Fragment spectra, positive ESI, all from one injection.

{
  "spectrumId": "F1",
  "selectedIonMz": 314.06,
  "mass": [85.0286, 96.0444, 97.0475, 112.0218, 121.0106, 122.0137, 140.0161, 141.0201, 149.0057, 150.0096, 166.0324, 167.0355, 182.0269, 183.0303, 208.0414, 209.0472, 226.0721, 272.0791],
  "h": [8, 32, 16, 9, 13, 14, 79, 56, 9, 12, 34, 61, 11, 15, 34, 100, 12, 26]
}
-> By mass alone: 96.0444 C5H6NO+, 85.0286 C4H5O2+. RT = 5.7 min

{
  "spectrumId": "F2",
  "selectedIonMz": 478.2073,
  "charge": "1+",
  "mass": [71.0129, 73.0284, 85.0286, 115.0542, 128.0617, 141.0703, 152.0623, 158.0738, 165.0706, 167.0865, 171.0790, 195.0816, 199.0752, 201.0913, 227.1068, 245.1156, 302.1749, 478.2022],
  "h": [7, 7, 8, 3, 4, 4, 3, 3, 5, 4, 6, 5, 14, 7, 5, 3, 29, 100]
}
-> By mass alone: 141.0703 C11H9+, 115.0542 C9H7+, 85.0286 C4H5O2+, 73.0284 C3H5O2+, 71.0129 C3H3O2+. RT = 5.8 min

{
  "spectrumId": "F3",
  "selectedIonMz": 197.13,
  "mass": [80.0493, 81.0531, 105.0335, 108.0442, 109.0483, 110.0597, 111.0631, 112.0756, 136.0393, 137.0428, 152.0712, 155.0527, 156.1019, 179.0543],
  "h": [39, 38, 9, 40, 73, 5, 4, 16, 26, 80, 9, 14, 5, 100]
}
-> By mass alone: 112.0756 C6H10NO+, 108.0442 C6H6NO+, 80.0493 C5H6N+. RT = 5.7 min

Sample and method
Source: Homo sapiens
MS platform: Q Exactive
Study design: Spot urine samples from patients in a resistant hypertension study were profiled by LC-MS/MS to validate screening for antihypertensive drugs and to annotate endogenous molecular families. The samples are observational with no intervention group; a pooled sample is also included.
Extract: chloroform/methanol/water (1:3:1)
Material: urine
Clinical group: resistant hypertension patients
Smoking: NonSmoker
Method: pHILIC, Q Exactive, positive mode MS/MS
Project: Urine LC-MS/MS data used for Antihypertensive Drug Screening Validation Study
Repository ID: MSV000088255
